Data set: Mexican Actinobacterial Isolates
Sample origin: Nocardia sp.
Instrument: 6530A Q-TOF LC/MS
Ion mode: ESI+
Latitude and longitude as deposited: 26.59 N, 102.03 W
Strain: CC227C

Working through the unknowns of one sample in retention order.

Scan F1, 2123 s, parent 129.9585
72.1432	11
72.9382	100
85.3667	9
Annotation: Likely inorganic or metal-containing ion. A better scan would help confirm this. Confidence 0.77.

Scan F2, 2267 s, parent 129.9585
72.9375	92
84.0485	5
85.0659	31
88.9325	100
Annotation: Likely inorganic or metal-containing ion. A better scan would help confirm this. Confidence 0.75.

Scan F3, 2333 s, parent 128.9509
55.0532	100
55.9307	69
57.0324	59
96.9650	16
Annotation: Tentative composition C2H3Cl2O2+. Much of the strong signal is not assigned to this ion.
